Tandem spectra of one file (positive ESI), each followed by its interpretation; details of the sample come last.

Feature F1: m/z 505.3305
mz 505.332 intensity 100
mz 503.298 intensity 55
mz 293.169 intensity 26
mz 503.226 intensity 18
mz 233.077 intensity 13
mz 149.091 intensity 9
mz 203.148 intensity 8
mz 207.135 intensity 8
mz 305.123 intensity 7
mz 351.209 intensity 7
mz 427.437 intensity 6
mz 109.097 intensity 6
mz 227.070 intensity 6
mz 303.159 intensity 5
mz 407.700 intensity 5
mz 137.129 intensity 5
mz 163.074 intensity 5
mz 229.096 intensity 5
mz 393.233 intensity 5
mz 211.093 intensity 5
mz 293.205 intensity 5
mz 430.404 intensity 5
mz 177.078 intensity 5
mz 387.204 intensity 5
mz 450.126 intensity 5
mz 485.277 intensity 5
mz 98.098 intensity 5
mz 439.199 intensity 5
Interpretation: Tentative composition C24H50NaO9+. This ion alone may not settle the call. Eluted at 3.6 min.

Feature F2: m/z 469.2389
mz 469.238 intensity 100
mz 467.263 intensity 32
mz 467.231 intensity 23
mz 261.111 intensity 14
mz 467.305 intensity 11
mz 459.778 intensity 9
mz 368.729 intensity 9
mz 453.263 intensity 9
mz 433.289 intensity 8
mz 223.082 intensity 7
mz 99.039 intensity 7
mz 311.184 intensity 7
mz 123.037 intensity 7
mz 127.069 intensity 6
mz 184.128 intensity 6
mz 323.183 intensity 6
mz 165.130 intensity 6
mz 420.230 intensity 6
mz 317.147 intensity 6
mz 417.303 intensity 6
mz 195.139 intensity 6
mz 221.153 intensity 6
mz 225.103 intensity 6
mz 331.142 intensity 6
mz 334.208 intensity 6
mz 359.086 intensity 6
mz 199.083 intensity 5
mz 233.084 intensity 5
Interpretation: Mass differences fit C6H10O4 to 323.183. No formula scored well. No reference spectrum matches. Eluted at 3.6 min.

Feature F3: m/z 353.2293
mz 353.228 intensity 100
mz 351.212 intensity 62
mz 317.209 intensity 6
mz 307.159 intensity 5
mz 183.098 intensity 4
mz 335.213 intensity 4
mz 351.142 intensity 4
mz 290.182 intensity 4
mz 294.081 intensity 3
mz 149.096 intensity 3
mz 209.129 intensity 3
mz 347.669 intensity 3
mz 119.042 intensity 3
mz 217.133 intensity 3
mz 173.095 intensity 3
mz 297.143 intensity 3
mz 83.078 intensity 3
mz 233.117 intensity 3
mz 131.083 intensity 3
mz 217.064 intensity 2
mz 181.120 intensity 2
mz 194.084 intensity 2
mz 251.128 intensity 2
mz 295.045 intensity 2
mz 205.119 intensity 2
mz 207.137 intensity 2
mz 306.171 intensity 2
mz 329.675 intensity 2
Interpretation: Tentative composition C20H33O5+. This ion alone may not settle the call. Eluted at 3.6 min.

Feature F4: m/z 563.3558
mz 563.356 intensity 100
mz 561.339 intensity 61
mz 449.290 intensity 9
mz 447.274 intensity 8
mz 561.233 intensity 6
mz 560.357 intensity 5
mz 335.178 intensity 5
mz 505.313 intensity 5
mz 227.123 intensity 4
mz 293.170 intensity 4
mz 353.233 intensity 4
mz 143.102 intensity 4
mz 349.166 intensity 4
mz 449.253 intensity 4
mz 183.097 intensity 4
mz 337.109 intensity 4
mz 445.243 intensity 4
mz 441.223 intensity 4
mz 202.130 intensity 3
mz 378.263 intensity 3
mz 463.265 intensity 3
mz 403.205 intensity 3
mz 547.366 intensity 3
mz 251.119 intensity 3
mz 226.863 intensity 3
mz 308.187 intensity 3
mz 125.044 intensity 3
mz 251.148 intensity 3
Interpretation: Tentative composition C30H52NaO8+. Eluted at 3.6 min.

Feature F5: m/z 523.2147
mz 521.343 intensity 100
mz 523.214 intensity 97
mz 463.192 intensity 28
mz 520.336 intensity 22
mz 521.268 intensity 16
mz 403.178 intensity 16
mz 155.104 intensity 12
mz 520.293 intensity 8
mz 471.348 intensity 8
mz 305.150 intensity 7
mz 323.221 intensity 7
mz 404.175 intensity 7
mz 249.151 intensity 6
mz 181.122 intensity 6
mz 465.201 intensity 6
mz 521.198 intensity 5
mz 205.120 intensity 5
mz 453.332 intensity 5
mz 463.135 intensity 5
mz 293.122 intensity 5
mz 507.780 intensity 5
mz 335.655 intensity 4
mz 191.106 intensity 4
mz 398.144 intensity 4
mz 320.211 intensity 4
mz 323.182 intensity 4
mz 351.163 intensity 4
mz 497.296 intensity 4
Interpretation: Tentative composition C24H36NaO11+. A better scan would help confirm this. Eluted at 3.6 min.

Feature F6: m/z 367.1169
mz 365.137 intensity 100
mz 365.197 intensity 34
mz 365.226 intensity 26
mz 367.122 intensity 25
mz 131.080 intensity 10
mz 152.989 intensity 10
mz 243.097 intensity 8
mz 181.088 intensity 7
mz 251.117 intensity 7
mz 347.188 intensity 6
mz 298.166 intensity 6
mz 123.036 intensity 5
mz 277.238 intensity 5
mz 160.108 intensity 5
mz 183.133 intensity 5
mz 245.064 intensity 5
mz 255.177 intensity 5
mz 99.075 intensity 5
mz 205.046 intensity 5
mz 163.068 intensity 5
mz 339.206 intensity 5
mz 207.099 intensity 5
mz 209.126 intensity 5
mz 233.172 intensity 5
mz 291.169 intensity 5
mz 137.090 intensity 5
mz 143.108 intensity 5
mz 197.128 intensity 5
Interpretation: Tentative composition C19H20NaO6+. This ion alone may not settle the call. Much of the strong signal is not assigned to this ion. Eluted at 3.6 min.

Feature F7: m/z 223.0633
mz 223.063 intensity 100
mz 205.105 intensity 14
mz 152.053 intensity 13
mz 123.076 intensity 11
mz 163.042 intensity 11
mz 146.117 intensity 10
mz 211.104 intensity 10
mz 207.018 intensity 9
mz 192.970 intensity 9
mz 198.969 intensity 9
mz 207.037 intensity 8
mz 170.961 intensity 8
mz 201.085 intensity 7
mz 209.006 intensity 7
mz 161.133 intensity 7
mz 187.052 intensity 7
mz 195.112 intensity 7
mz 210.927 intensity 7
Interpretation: Likely siloxane background ion. A better scan would help confirm this. Estimated probability 0.93. Eluted at 3.6 min.

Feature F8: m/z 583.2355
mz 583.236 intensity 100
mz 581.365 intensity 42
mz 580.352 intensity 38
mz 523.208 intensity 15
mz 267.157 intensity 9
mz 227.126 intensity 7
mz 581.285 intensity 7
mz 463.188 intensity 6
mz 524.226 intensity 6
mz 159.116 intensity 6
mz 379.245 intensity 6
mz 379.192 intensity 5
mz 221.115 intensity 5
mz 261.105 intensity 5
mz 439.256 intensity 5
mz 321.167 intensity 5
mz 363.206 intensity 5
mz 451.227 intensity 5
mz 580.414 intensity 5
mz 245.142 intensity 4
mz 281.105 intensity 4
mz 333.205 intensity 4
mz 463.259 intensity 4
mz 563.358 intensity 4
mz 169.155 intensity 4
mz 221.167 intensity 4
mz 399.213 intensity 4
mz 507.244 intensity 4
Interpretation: Tentative composition C26H40NaO13+. A better scan would help confirm this. Eluted at 3.6 min.

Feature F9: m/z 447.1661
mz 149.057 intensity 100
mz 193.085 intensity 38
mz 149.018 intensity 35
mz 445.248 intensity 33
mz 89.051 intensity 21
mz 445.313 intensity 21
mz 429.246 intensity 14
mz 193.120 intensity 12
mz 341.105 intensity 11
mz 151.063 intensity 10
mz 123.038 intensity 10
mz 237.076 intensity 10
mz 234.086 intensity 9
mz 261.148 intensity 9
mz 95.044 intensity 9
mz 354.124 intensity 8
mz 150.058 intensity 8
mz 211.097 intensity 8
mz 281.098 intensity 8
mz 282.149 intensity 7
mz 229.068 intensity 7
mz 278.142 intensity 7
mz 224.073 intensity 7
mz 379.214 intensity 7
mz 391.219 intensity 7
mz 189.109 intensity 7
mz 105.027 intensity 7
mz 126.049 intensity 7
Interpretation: Tentative composition C23H27O9+. A better scan would help confirm this. Eluted at 3.7 min.

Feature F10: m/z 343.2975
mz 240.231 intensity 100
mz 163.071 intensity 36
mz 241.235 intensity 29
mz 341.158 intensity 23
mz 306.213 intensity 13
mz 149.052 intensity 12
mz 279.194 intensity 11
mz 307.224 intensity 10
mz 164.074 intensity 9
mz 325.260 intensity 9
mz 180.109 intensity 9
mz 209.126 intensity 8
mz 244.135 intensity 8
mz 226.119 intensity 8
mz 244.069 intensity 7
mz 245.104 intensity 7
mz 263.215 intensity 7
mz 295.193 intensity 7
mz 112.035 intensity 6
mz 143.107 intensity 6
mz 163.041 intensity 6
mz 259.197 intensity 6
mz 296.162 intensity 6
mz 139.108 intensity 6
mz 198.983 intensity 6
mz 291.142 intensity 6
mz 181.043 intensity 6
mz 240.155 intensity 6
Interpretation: Tentative composition C19H39N2O3+. Eluted at 3.7 min.

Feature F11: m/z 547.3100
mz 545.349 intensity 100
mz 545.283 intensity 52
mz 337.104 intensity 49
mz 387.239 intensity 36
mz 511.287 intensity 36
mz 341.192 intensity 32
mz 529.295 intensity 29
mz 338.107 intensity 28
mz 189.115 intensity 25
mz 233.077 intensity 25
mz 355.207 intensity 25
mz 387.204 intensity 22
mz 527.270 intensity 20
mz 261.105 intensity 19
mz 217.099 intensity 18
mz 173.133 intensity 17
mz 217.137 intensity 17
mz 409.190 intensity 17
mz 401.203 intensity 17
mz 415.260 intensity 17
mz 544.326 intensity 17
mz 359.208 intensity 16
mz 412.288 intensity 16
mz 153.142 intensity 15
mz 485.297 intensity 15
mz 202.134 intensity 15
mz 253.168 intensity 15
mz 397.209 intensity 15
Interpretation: Mass differences fit H2O to 529.295, 2 H2O to 511.287. No formula scored well. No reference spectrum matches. Eluted at 3.7 min.

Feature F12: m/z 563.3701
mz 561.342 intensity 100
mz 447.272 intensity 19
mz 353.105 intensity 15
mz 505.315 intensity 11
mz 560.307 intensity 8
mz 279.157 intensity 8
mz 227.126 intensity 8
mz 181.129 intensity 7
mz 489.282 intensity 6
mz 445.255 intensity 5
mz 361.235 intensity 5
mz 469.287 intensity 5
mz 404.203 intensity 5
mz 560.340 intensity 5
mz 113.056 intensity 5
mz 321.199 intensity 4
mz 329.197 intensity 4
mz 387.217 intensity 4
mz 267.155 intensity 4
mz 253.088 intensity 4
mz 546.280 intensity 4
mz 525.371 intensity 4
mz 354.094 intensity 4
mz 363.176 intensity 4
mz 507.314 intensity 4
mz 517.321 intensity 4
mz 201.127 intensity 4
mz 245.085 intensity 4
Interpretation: Tentative composition C27H56NaO10+. This ion alone may not settle the call. Eluted at 3.7 min.

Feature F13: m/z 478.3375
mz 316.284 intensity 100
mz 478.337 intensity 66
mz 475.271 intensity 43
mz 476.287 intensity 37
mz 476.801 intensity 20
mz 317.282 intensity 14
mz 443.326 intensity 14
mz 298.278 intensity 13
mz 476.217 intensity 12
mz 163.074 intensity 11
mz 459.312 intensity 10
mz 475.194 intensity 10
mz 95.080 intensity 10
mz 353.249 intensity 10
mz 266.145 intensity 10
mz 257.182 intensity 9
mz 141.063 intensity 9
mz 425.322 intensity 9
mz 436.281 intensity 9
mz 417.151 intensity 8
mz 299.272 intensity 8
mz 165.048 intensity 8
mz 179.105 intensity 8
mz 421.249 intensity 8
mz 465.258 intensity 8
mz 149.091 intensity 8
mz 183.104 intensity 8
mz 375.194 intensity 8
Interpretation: A weak lead: HexCer 18:0;O2, C24H47NO8, [M+H]+. Eluted at 3.7 min.

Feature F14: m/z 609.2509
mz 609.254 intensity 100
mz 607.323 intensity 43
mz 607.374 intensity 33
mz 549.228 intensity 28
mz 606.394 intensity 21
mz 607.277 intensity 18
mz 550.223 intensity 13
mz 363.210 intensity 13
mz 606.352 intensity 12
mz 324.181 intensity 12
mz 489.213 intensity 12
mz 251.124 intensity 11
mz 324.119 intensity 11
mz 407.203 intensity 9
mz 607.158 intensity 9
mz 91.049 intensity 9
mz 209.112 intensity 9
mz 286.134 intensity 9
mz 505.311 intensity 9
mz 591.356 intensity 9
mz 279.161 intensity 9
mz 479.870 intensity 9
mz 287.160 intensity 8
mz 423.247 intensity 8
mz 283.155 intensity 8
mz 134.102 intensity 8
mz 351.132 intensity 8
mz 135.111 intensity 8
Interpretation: Tentative composition C28H42NaO13+. A better scan would help confirm this. Eluted at 3.7 min.

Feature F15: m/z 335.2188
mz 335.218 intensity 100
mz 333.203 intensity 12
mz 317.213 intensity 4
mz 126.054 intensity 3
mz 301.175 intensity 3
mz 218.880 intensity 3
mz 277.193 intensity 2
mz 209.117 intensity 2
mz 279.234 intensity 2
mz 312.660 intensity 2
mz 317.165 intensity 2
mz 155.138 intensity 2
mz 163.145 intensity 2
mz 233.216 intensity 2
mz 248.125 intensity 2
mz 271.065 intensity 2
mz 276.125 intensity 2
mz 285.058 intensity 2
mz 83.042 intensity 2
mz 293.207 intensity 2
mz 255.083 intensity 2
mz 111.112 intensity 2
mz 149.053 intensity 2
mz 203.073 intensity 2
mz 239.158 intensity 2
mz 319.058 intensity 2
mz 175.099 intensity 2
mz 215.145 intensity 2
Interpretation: Tentative composition C20H31O4+. A better scan would help confirm this. Eluted at 3.8 min.

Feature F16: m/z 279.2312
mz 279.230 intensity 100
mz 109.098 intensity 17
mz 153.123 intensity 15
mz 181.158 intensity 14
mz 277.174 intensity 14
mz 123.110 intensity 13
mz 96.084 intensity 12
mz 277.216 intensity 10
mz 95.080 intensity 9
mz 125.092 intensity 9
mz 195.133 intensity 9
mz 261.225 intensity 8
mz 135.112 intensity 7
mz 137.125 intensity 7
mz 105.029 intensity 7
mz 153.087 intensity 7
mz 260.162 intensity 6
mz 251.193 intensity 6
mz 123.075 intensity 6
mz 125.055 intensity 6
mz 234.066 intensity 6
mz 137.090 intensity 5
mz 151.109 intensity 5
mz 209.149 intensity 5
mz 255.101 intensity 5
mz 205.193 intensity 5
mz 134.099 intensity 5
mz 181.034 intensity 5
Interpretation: Ion formula C18H31O2+; adduct and structure open. A better scan would help confirm this. Eluted at 3.8 min.

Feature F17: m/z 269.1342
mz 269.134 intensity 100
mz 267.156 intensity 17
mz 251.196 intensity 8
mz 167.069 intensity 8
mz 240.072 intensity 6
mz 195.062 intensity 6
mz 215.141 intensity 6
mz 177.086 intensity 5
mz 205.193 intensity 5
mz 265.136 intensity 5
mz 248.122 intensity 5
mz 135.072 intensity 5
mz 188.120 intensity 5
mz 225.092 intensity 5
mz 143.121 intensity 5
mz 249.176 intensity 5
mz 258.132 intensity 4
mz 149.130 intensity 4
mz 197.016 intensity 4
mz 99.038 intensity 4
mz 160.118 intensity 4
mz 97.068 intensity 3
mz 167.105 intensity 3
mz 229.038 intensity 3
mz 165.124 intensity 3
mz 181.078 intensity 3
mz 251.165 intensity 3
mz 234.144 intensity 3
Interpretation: Ion formula C12H22NaO5+; adduct and structure open. This ion alone may not settle the call. Eluted at 3.8 min.

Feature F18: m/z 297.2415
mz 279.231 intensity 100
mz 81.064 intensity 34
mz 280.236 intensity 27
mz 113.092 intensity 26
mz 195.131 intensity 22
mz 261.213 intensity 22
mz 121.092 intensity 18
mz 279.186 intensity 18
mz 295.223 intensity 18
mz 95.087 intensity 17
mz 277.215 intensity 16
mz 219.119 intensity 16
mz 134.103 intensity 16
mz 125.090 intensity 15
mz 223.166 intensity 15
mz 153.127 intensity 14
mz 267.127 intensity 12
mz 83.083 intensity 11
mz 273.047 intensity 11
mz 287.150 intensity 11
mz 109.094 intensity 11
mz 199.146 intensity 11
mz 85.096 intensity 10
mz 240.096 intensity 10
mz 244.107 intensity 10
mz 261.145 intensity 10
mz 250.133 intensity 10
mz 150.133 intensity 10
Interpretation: Tentative composition C18H33O3+. Much of the strong signal is not assigned to this ion. Eluted at 3.8 min.

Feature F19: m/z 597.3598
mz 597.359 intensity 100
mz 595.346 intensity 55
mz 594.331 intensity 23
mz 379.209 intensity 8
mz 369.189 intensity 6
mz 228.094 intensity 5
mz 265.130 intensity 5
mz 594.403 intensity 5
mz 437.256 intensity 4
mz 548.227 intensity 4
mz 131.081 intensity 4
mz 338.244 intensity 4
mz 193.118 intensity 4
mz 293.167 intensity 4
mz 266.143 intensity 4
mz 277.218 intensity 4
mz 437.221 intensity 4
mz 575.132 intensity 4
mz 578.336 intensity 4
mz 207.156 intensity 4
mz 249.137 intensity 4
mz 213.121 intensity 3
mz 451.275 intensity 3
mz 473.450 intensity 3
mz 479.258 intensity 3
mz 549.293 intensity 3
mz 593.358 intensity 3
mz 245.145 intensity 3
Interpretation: Tentative composition C33H49N4O6+. A better scan would help confirm this. Eluted at 3.8 min.

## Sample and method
Sample origin: Homo sapiens
Acquired on: maXis
Clinical group: healthy
Material: skin
Data set: DrugMetabolism
